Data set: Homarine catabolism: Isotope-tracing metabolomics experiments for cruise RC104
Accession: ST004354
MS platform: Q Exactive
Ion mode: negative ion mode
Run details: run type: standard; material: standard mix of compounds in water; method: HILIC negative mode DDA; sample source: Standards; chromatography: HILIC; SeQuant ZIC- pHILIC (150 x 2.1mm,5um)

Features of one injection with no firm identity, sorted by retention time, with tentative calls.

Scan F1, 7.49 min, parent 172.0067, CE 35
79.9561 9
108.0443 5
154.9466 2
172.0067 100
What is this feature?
Ion C6H6NO3S-, likely [M-H]- of C6H7NO3S; structure open.
Annotated peaks: 108.0443 C6H6NO- (loss of O2S) | 172.0067 C6H6NO3S- (precursor)
Possible structures for C6H7NO3S [M-H]- (probability): Metanilic acid, Nc1cccc(S(=O)(=O)O)c1 (7%) | Aniline-2-sulfonic acid, Nc1ccccc1S(=O)(=O)O (7%) | Sulfanilic acid, Nc1ccc(S(=O)(=O)O)cc1 (7%) | Cc1ccn(O)c(=S(=O)=O)c1 (4%) | 4-methylpyridine-3-sulfonic acid, Cc1ccncc1S(=O)(=O)O (3%) | other (72%)

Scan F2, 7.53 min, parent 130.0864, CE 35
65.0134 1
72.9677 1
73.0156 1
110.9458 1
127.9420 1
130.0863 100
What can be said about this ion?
Tentative composition C6H12NO2-. This scan alone may not settle the call.

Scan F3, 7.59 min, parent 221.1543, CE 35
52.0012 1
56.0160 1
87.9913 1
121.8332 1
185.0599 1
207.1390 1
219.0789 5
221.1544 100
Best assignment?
Tentative composition C14H21O2-. This scan alone may not settle the call.

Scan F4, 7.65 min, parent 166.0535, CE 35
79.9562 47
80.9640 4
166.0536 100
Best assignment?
Reads as inorganic or metal-containing ion. This scan alone may not settle the call.

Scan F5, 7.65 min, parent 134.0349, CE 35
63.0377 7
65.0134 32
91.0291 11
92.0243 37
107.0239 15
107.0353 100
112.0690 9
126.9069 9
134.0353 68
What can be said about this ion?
Tentative composition C6H4N3O-. This scan alone may not settle the call. The spectrum may be mixed.

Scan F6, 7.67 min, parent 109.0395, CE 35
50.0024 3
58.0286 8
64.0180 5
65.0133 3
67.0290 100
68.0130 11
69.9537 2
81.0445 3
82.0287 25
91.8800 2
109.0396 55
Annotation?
Tentative composition C5H5N2O-. This spectrum alone may not be enough to confirm it.
Annotated peaks: 64.0180 C4H2N- (loss of CH3NO) | 67.0290 C3H3N2- (loss of C2H2O) | 68.0130 C3H2NO- (loss of C2H3N) | 82.0287 C4H4NO- (loss of HCN) | 109.0396 C5H5N2O- (precursor)

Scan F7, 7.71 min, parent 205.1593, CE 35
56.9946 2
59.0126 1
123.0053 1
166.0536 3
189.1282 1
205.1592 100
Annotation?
Tentative composition C14H21O-. This scan alone may not settle the call.

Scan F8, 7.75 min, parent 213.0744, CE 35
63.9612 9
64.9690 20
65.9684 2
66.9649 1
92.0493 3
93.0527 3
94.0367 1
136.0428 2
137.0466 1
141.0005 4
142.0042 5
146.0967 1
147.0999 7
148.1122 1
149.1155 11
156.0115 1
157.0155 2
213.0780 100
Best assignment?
No annotation. The spectrum may be mixed.

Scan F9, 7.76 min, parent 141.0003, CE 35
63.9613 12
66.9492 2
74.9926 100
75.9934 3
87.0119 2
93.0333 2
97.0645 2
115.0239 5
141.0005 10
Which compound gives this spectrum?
Reads as inorganic or metal-containing ion. This scan alone may not settle the call. The spectrum may be mixed.

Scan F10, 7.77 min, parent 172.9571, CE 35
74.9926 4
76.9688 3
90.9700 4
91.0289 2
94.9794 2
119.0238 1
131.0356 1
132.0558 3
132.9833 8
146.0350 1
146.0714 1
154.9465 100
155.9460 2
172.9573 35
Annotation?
Ranked ion formulas (unconfirmed): C5H2ClN2OS- 0.29.

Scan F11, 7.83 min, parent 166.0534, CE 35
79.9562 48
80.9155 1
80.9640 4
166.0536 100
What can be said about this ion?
Reads as inorganic or metal-containing ion.

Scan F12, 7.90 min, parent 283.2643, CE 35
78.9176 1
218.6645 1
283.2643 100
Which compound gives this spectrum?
Composition C18H35O2-; not identified further. This scan alone may not settle the call.

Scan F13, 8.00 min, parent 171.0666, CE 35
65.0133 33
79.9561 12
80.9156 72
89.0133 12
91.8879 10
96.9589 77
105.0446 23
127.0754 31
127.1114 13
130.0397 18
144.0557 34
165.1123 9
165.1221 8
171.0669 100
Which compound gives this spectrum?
Losses from the precursor: HCN to 144.0557, CO2 to 127.0754.

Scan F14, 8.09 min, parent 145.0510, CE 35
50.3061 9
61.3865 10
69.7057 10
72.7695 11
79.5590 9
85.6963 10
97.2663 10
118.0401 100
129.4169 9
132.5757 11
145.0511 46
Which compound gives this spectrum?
Ion C7H5N4-, likely [M-H]- of C7H6N4; structure open. This scan alone may not settle the call.
Annotated peaks: 118.0401 C6H4N3- (loss of HCN) | 145.0511 C7H5N4- (precursor)

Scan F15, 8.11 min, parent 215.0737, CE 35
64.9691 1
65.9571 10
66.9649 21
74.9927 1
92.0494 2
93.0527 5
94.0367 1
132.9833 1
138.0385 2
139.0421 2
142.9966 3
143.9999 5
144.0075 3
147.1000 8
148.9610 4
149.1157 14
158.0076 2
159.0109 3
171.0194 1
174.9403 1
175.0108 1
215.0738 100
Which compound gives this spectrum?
Losses from the precursor: C4H8 to 159.0109.
